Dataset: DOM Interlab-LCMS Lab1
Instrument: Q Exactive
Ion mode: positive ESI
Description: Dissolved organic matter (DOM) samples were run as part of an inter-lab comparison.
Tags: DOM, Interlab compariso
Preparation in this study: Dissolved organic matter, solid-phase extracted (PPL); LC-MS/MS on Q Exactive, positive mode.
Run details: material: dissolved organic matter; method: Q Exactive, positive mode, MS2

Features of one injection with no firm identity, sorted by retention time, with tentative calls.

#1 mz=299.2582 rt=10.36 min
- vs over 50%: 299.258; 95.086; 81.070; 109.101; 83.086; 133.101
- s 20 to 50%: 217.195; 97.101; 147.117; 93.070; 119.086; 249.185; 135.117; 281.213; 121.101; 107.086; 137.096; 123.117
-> C18H35O3+; most likely C18H34O3 as [M+H]+. No structure assigned.
Assigned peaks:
299.258: C18H35O3+ precursor
217.195: C16H25+ loss of C2H10O3
147.117: C11H15+
137.096: C9H13O+
135.117: C10H15+
133.101: C10H13+
123.117: C9H15+
121.101: C9H13+
119.086: C9H11+
109.101: C8H13+
107.086: C8H11+
97.101: C7H13+
95.086: C7H11+
93.070: C7H9+
83.086: C6H11+
81.070: C6H9+

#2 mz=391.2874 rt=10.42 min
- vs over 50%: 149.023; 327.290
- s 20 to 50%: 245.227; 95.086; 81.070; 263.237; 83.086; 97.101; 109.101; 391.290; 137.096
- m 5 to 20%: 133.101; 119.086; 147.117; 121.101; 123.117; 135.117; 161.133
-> By mass alone: 161.133 C12H17+, 147.117 C11H15+, 137.096 C9H13O+, 135.117 C10H15+, 133.101 C10H13+, 123.117 C9H15+, 121.101 C9H13+, 119.086 C9H11+, 109.101 C8H13+, 97.101 C7H13+, 95.086 C7H11+, 83.086 C6H11+, 81.070 C6H9+. Formula candidates: C21H43O4S+ (100% of fragment height).

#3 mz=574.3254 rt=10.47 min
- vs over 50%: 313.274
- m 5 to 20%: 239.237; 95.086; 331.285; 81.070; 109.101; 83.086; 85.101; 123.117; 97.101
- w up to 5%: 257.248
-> Tentatively the lipid SQMG 16:0 (C25H48O11S, [M+NH4]+).
Assigned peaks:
331.285: C19H39O4+
313.274: C19H37O3+
257.248: C16H33O2+
239.237: C16H31O+
123.117: C9H15+
109.101: C8H13+
97.101: C7H13+
95.086: C7H11+
85.101: C6H13+
83.086: C6H11+
81.070: C6H9+

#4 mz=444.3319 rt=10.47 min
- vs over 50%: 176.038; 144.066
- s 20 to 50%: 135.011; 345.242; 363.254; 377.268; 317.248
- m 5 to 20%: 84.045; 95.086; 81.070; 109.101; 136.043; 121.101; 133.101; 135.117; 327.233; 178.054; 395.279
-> Ion formula C24H46NO6+; adduct and structure open.
Assigned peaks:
395.279: C23H39O5+ loss of CH7NO
363.254: C22H35O4+ loss of C2H11NO2
345.242: C22H33O3+ loss of C2H13NO3
327.233: C22H31O2+
317.248: C21H33O2+
135.117: C10H15+
133.101: C10H13+
121.101: C9H13+
109.101: C8H13+
95.086: C7H11+
81.070: C6H9+

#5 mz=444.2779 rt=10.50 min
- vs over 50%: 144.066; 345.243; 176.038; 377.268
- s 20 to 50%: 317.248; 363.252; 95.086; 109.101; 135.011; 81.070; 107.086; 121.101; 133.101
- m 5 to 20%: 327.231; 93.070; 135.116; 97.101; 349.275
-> Formula candidates: C23H42NO5S+ (90% of fragment height). Assuming C23H42NO5S+: assigned ions: 377.268 C23H37O4+, 349.275 C22H37O3+, 345.243 C22H33O3+, 327.231 C22H31O2+, 317.248 C21H33O2+, 176.038 C6H10NO3S+, 144.066 C6H10NO3+, 135.116 C10H15+, 135.011 C4H7O3S+, 133.101 C10H13+, 121.101 C9H13+, 109.101 C8H13+, 107.086 C8H11+, 97.101 C7H13+, 95.086 C7H11+, 93.070 C7H9+, 81.070 C6H9+.

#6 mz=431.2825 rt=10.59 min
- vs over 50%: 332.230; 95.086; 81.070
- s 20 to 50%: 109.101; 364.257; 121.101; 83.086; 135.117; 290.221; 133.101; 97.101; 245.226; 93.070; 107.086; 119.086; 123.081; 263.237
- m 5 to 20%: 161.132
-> By mass alone: 161.132 C12H17+, 135.117 C10H15+, 133.101 C10H13+, 123.081 C8H11O+, 121.101 C9H13+, 119.086 C9H11+, 109.101 C8H13+, 107.086 C8H11+, 97.101 C7H13+, 95.086 C7H11+, 93.070 C7H9+, 83.086 C6H11+, 81.070 C6H9+.

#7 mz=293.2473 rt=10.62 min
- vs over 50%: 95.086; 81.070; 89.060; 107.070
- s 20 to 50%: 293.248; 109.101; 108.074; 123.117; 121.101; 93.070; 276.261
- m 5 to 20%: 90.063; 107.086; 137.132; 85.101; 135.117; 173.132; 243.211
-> C19H33O2+; most likely C19H32O2 as [M+H]+. No structure assigned.
Assigned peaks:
293.248: C19H33O2+ precursor
243.211: C18H27+ loss of CH6O2
137.132: C10H17+
135.117: C10H15+
123.117: C9H15+
121.101: C9H13+
109.101: C8H13+
107.086: C8H11+
95.086: C7H11+
93.070: C7H9+
85.101: C6H13+
81.070: C6H9+

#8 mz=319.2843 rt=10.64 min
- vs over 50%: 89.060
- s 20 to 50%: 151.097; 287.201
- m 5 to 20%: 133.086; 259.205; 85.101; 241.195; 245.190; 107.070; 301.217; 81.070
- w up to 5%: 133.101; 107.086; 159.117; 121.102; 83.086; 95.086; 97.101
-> [M+H]+ of C18H38O4; probably Triethylene Glycol Monododecyl Ether, CCCCCCCCCCCCOCCOCCOCCO or a near isomer. Class: Organooxygen compounds.
Assigned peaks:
151.097: C6H15O4+
133.101: C10H13+
121.102: C9H13+
107.086: C8H11+
107.070: C4H11O3+
85.101: C6H13+
83.086: C6H11+
81.070: C6H9+
Structure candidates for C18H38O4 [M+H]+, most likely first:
Triethylene Glycol Monododecyl Ether, CCCCCCCCCCCCOCCOCCOCCO: 0.76
other: 0.24

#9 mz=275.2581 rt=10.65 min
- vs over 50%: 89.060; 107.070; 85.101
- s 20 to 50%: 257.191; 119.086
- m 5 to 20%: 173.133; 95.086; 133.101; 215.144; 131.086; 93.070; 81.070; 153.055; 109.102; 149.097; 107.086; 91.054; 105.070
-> Tentative composition C16H35O3+.
Assigned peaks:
109.102: C8H13+
107.086: C8H11+
107.070: C4H11O3+
95.086: C7H11+
93.070: C7H9+
85.101: C6H13+
81.070: C6H9+
Structure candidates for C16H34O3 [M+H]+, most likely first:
2-(2-dodecoxyethoxy)ethanol, CCCCCCCCCCCCOCCOCCO: 0.29
other: 0.71

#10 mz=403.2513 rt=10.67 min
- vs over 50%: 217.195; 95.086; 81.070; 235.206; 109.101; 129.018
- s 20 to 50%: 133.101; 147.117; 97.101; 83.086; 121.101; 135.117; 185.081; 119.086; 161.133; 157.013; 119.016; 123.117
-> By mass alone: 161.133 C12H17+, 157.013 C6H5O5+, 147.117 C11H15+, 135.117 C10H15+, 133.101 C10H13+, 129.018 C5H5O4+, 123.117 C9H15+, 121.101 C9H13+, 119.086 C9H11+, 109.101 C8H13+, 97.101 C7H13+, 95.086 C7H11+, 83.086 C6H11+, 81.070 C6H9+. Formula candidates: C21H39O5S+ (100% of fragment height).

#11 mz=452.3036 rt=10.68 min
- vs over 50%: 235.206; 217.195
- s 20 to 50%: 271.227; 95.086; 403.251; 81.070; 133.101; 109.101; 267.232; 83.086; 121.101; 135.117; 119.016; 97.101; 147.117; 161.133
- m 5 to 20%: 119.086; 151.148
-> C22H46NO6S+; most likely C22H42O6S as [M+NH4]+. No structure assigned.
Assigned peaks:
403.251: C21H39O5S+ loss of CH7NO
271.227: C16H31O3+
267.232: C17H31O2+
235.206: C16H27O+
217.195: C16H25+
161.133: C12H17+
151.148: C11H19+
147.117: C11H15+
135.117: C10H15+
133.101: C10H13+
121.101: C9H13+
119.086: C9H11+
119.016: C4H7O2S+
109.101: C8H13+
97.101: C7H13+
95.086: C7H11+
83.086: C6H11+
81.070: C6H9+

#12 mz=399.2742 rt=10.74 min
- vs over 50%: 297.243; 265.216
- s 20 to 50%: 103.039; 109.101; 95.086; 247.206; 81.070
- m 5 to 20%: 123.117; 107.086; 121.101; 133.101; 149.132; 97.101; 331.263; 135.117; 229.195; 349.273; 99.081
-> C22H39O6+; most likely C22H38O6 as [M+H]+. No structure assigned.
Assigned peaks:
297.243: C18H33O3+
265.216: C17H29O2+
247.206: C17H27O+
149.132: C11H17+
135.117: C10H15+
133.101: C10H13+
123.117: C9H15+
121.101: C9H13+
109.101: C8H13+
107.086: C8H11+
103.039: C4H7O3+
99.081: C6H11O+
97.101: C7H13+
95.086: C7H11+
81.070: C6H9+

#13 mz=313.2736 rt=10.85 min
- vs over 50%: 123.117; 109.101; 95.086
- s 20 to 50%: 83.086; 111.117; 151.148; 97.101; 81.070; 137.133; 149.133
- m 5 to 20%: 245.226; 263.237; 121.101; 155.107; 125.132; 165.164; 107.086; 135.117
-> C19H37O3+; most likely C19H36O3 as [M+H]+. No structure assigned.
Assigned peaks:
263.237: C18H31O+ loss of CH6O2
245.226: C18H29+ loss of CH8O3
165.164: C12H21+
155.107: C9H15O2+
151.148: C11H19+
149.133: C11H17+
137.133: C10H17+
135.117: C10H15+
125.132: C9H17+
123.117: C9H15+
121.101: C9H13+
111.117: C8H15+
109.101: C8H13+
107.086: C8H11+
97.101: C7H13+
95.086: C7H11+
83.086: C6H11+
81.070: C6H9+

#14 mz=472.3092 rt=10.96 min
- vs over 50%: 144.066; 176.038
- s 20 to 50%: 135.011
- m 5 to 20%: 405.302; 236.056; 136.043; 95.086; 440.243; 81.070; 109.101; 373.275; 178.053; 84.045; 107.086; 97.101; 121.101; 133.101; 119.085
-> C25H46NO5S+; most likely C25H45NO5S as [M+H]+. No structure assigned.
Assigned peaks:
373.275: C24H37O3+ loss of CH9NO2S
178.053: C6H12NO3S+
176.038: C6H10NO3S+
144.066: C6H10NO3+
136.043: C4H10NO2S+
135.011: C4H7O3S+
133.101: C10H13+
121.101: C9H13+
119.085: C9H11+
109.101: C8H13+
107.086: C8H11+
97.101: C7H13+
95.086: C7H11+
84.045: C4H6NO+
81.070: C6H9+

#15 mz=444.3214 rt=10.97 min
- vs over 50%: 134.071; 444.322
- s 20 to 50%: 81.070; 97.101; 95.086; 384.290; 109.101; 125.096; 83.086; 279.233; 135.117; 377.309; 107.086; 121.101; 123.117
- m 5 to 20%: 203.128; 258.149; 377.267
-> By mass alone: 135.117 C10H15+, 134.071 C7H8N3+, 125.096 C8H13O+, 123.117 C9H15+, 121.101 C9H13+, 109.101 C8H13+, 107.086 C8H11+, 97.101 C7H13+, 95.086 C7H11+, 83.086 C6H11+, 81.070 C6H9+.

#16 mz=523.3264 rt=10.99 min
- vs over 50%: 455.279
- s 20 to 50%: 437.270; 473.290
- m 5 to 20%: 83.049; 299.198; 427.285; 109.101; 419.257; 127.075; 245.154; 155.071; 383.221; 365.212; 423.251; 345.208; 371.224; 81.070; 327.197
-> C29H47O8+; most likely C29H46O8 as [M+H]+. No structure assigned.
Assigned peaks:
473.290: C28H41O6+ loss of CH6O2
455.279: C28H39O5+ loss of CH8O3
437.270: C28H37O4+ loss of CH10O4
427.285: C27H39O4+ loss of C2H8O4
245.154: C16H21O2+
155.071: C8H11O3+
127.075: C7H11O2+
109.101: C8H13+
83.049: C5H7O+
81.070: C6H9+

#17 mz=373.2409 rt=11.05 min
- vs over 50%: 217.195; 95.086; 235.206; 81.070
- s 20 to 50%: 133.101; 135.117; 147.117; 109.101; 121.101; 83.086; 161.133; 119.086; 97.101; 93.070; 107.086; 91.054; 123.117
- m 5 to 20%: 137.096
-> Formula candidates: C20H37O4S+ (100% of fragment height). If right, neutral C20H36O4S, [M+H]+. Assuming C20H37O4S+: peaks explained: 235.206 C16H27O+, 217.195 C16H25+, 161.133 C12H17+, 147.117 C11H15+, 137.096 C9H13O+, 135.117 C10H15+, 133.101 C10H13+, 123.117 C9H15+, 121.101 C9H13+, 119.086 C9H11+, 109.101 C8H13+, 107.086 C8H11+, 97.101 C7H13+, 95.086 C7H11+, 93.070 C7H9+, 91.054 C7H7+, 83.086 C6H11+, 81.070 C6H9+.

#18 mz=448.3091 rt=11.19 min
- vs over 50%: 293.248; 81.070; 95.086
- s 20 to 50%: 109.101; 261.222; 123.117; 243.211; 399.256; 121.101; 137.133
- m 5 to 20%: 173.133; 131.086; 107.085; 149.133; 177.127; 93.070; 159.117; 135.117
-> Formula candidates: C23H46NO5S+ (94% of fragment height). Assuming C23H46NO5S+: main product ions: 399.256 C22H39O4S+, 293.248 C19H33O2+, 243.211 C18H27+, 177.127 C12H17O+, 173.133 C13H17+, 159.117 C12H15+, 149.133 C11H17+, 137.133 C10H17+, 135.117 C10H15+, 131.086 C10H11+, 123.117 C9H15+, 121.101 C9H13+, 109.101 C8H13+, 107.085 C8H11+, 95.086 C7H11+, 93.070 C7H9+, 81.070 C6H9+.

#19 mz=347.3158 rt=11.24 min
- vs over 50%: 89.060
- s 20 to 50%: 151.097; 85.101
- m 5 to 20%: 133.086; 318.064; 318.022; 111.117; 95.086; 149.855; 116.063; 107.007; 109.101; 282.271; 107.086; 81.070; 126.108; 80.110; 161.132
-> [M+H]+ of C20H42O4; a weak lead is 2-[2-(2-tetradecoxyethoxy)ethoxy]ethanol, CCCCCCCCCCCCCCOCCOCCOCCO or something close to it.
Assigned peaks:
161.132: C12H17+
151.097: C6H15O4+
111.117: C8H15+
109.101: C8H13+
107.086: C8H11+
95.086: C7H11+
85.101: C6H13+
81.070: C6H9+
Structure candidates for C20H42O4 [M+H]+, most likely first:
2-[2-(2-tetradecoxyethoxy)ethoxy]ethanol, CCCCCCCCCCCCCCOCCOCCOCCO: 0.70
other: 0.30

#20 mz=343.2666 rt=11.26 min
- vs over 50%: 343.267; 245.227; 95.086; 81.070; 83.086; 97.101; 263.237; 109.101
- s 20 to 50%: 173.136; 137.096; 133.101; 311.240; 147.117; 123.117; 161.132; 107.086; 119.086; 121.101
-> Tentative composition C20H39O2S+.
Assigned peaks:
343.267: C20H39O2S+ precursor
311.240: C19H35OS+ loss of CH4O
263.237: C18H31O+ loss of C2H8OS
245.227: C18H29+ loss of C2H10O2S
173.136: C10H21S+
161.132: C12H17+
147.117: C11H15+
137.096: C9H13O+
133.101: C10H13+
123.117: C9H15+
121.101: C9H13+
119.086: C9H11+
109.101: C8H13+
107.086: C8H11+
97.101: C7H13+
95.086: C7H11+
83.086: C6H11+
81.070: C6H9+

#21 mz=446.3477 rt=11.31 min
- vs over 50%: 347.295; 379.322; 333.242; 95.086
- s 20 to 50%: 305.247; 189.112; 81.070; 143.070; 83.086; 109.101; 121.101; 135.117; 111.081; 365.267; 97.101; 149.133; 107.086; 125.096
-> Tentative composition C24H48NO6+.
Assigned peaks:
347.295: C23H39O2+ loss of CH9NO4
333.242: C21H33O3+
189.112: C9H17O4+
149.133: C11H17+
143.070: C7H11O3+
135.117: C10H15+
125.096: C8H13O+
121.101: C9H13+
111.081: C7H11O+
109.101: C8H13+
107.086: C8H11+
97.101: C7H13+
95.086: C7H11+
83.086: C6H11+
81.070: C6H9+
Structure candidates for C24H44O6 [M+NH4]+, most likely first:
Sorbitan monooleate, CCCCCCCCC=CCCCCCCCC(=O)OCC(O)C1OCC(O)C1O: 0.06
other: 0.94

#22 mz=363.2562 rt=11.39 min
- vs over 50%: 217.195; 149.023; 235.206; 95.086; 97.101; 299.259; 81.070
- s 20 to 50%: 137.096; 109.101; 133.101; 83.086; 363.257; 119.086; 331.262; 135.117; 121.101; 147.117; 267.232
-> By mass alone: 147.117 C11H15+, 137.096 C9H13O+, 135.117 C10H15+, 133.101 C10H13+, 121.101 C9H13+, 119.086 C9H11+, 109.101 C8H13+, 97.101 C7H13+, 95.086 C7H11+, 83.086 C6H11+, 81.070 C6H9+. Formula candidates: C19H39O4S+ (96% of fragment height).

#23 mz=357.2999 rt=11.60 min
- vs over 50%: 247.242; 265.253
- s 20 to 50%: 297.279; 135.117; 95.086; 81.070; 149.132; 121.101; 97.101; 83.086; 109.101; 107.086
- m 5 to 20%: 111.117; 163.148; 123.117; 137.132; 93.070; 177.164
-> C21H41O4+; most likely C21H40O4 as [M+H]+. No structure assigned.
Assigned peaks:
297.279: C19H37O2+ loss of C2H4O2
265.253: C18H33O+ loss of C3H8O3
247.242: C18H31+
177.164: C13H21+
163.148: C12H19+
149.132: C11H17+
137.132: C10H17+
135.117: C10H15+
123.117: C9H15+
121.101: C9H13+
111.117: C8H15+
109.101: C8H13+
107.086: C8H11+
97.101: C7H13+
95.086: C7H11+
93.070: C7H9+
83.086: C6H11+
81.070: C6H9+

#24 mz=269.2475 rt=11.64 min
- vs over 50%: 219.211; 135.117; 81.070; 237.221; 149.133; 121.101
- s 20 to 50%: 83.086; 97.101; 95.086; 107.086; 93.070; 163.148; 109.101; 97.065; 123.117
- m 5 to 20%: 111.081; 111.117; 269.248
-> Ion formula C17H33O2+; adduct and structure open.
Assigned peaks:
269.248: C17H33O2+ precursor
237.221: C16H29O+ loss of CH4O
219.211: C16H27+ loss of CH6O2
135.117: C10H15+
123.117: C9H15+
121.101: C9H13+
111.117: C8H15+
111.081: C7H11O+
109.101: C8H13+
107.086: C8H11+
97.101: C7H13+
97.065: C6H9O+
95.086: C7H11+
93.070: C7H9+
83.086: C6H11+
81.070: C6H9+

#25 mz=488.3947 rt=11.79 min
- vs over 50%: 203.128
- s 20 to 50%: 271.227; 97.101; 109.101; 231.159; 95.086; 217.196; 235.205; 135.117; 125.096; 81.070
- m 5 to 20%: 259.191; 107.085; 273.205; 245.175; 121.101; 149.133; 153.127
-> C27H54NO6+; most likely C27H50O6 as [M+NH4]+. No structure assigned.
Assigned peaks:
273.205: C15H29O4+
271.227: C16H31O3+
259.191: C14H27O4+
245.175: C13H25O4+
235.205: C16H27O+
231.159: C12H23O4+
217.196: C16H25+
203.128: C10H19O4+
153.127: C10H17O+
149.133: C11H17+
135.117: C10H15+
125.096: C8H13O+
121.101: C9H13+
109.101: C8H13+
107.085: C8H11+
97.101: C7H13+
95.086: C7H11+
81.070: C6H9+
